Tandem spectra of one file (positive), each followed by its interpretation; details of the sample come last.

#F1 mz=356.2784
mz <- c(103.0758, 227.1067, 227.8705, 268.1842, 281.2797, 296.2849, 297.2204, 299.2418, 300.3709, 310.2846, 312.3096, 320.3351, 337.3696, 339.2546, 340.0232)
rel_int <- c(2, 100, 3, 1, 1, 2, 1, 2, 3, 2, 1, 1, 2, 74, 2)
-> Composition C20H38NO4+; not identified further. A better scan would help confirm this. Much of the strong signal is not assigned to this ion. Retention 16.5 min.

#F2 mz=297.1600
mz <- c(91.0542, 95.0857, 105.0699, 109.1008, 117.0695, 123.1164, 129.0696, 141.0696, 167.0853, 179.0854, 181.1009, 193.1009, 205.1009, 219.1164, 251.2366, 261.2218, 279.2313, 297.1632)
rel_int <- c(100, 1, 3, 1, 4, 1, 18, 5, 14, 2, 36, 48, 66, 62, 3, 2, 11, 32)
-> Tentative formulas, best first: C21H22Na+ (90% of fragment height). Low-mass fragments fit 141.0696 C11H9+, 129.0696 C10H9+, 91.0542 C7H7+. Often a marker: 91.0542 (benzyl or tropylium); isomers are possible. Retention 16.5 min.

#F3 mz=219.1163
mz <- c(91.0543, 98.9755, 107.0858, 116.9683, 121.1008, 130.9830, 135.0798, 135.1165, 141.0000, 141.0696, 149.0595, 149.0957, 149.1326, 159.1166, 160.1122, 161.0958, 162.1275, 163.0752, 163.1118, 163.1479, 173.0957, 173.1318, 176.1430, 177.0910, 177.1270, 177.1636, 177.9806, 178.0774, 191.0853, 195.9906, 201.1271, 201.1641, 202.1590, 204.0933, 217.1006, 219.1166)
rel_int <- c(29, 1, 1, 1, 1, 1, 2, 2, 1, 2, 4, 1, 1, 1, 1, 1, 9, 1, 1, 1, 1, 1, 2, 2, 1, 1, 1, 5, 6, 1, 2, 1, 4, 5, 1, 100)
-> Ion formula probably C17H15+. (p = 0.51). Retention 16.6 min.
Structure candidates for C17H16O [M+H-H2O]+, most likely first: 0.16 OCC12CCC(c3ccccc31)c1ccccc12 | 0.04 2-benzhydrylidenecyclobutan-1-ol, OC1CCC1=C(c1ccccc1)c1ccccc1 | 0.03 OCC1CC2c3ccccc3C1c1ccccc12 | 0.77 none of these
Fragment ions: 91.0543 C7H7+ | 141.0696 C11H9+ (loss of C6H6) | 178.0774 C14H10+• | 191.0853 C15H11+ (loss of C2H4) | 204.0933 C16H12+• | 219.1166 C17H15+ (precursor)

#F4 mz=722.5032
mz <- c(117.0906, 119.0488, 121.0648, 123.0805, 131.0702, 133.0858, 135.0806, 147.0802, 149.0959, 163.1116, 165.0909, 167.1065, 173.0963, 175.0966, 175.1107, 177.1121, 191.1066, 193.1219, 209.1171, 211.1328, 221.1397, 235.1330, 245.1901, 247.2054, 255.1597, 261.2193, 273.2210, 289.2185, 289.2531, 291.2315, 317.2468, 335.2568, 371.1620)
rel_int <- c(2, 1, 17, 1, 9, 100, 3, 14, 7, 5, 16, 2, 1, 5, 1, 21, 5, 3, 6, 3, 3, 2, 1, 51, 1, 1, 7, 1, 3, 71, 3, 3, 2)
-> [M+NH4]+ of C37H68O12; a weak lead is CCCCCCCCCc1ccc(OCCOCCOCCOCCOCCOCCOCCOCCOCCOCCOCCO)cc1 or something close to it. Class: Phenol ethers. (p = 0.53). Retention 16.7 min.
Structure candidates for C37H68O12 [M+NH4]+, most likely first: 0.39 CCCCCCCCCc1ccc(OCCOCCOCCOCCOCCOCCOCCOCCOCCOCCOCCO)cc1 | 0.05 CCCCCCC(C)(C)c1ccc(OCCOCCOCCOCCOCCOCCOCCOCCOCCOCCOCCO)cc1 | 0.05 CCC(C)CCC(CC)c1ccc(OCCOCCOCCOCCOCCOCCOCCOCCOCCOCCOCCO)cc1 | 0.04 CCCCCC(C)(CC)c1ccc(OCCOCCOCCOCCOCCOCCOCCOCCOCCOCCOCCO)cc1 | 0.47 none of these
Fragment ions: 121.0648 C8H9O+ | 131.0702 C6H11O3+ | 133.0858 C6H13O3+ | 147.0802 C10H11O+ | 149.0959 C10H13O+ | 163.1116 C11H15O+ | 165.0909 C10H13O2+ | 175.0966 C8H15O4+ | 177.1121 C8H17O4+ | 191.1066 C12H15O2+ | 209.1171 C12H17O3+ | 247.2054 C17H27O+ | 273.2210 C19H29O+ | 291.2315 C19H31O2+

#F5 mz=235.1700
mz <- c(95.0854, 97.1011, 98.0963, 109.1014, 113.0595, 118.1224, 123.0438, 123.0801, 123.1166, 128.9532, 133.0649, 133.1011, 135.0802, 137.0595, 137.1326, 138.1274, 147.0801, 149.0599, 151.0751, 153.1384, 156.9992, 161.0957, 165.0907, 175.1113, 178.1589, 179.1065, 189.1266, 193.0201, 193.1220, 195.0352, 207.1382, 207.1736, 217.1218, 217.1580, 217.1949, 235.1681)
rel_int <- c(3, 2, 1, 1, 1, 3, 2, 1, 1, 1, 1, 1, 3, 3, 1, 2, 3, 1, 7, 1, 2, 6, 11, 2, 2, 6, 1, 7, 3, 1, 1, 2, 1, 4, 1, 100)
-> Low-mass fragments fit 137.1326 C10H17+, 135.0802 C9H11O+, 133.1011 C10H13+, 123.1166 C9H15+, 123.0801 C8H11O+, 123.0438 C7H7O2+, 113.0595 C6H9O2+, 109.1014 C8H13+, 98.0963 C6H12N+, 97.1011 C7H13+, 95.0854 C7H11+. Retention 17.3 min.

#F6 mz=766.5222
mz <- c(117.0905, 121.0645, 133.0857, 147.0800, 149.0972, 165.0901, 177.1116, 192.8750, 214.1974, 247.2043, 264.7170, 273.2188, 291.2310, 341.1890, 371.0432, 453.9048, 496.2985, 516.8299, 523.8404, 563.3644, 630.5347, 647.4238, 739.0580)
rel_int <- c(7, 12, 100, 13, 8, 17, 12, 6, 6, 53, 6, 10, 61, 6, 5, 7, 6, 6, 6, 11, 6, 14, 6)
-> Low-mass fragments fit 133.0857 C6H13O3+, 121.0645 C8H9O+. Often a marker: 133.0857 (polyethylene glycol unit); isomers are possible. Retention 17.4 min.

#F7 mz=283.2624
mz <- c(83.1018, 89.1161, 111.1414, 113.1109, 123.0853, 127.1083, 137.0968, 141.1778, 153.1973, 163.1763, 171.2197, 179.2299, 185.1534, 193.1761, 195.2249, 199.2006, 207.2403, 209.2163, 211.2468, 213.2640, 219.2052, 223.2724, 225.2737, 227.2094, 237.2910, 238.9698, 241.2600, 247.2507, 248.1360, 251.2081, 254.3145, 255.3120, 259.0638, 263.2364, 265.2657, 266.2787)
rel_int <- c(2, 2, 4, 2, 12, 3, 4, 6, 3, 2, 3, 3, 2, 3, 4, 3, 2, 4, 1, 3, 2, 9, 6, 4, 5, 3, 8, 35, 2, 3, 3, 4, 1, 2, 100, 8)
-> Composition C18H35O2+; not identified further. A better scan would help confirm this. Much of the strong signal is not assigned to this ion. Retention 18.1 min.

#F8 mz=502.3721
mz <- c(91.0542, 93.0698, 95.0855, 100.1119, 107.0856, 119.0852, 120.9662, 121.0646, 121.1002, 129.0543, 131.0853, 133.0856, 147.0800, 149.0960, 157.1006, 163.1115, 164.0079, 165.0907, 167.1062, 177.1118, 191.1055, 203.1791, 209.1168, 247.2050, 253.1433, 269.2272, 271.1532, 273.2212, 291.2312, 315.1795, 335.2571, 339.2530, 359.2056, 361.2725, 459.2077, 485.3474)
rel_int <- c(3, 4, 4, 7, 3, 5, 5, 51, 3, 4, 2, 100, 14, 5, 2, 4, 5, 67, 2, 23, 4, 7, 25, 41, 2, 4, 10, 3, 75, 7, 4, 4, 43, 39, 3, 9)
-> [M+NH4]+ of C27H48O7; a weak lead is CCCCCCCCCc1ccc(OCCOCCOCCOCCOCCOCCO)cc1 or something close to it. Class: Benzene and substituted derivatives. (p = 0.51). Retention 18.1 min.
Structure candidates for C27H48O7 [M+NH4]+, most likely first: 0.34 CCCCCCCCCc1ccc(OCCOCCOCCOCCOCCOCCO)cc1 | 0.29 CCCCCCC(C)(C)c1ccc(OCCOCCOCCOCCOCCOCCO)cc1 | 0.04 CCC(C)CCC(CC)c1ccc(OCCOCCOCCOCCOCCOCCO)cc1 | 0.33 none of these
Fragment ions: 119.0852 C9H11+ | 121.0646 C8H9O+ | 129.0543 C6H9O3+ | 147.0800 C10H11O+ | 149.0960 C10H13O+ | 165.0907 C10H13O2+ | 203.1791 C15H23+ | 209.1168 C12H17O3+ | 247.2050 C17H27O+ | 271.1532 C14H23O5+ | 315.1795 C16H27O6+ | 339.2530 C20H35O4+ | 359.2056 C18H31O7+ | 485.3474 C27H49O7+ (loss of NH3)

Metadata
Source: Homo sapiens
MS platform: LTQ Orbitrap Velos
Treatment: icMERS-CoV infection
Extract: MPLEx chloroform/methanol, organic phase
Material: primary human airway epithelial cells
Method: lipidomics, positive mode, LTQ Orbitrap Velos, HSS T3 column
Time: 0 h
Dataset: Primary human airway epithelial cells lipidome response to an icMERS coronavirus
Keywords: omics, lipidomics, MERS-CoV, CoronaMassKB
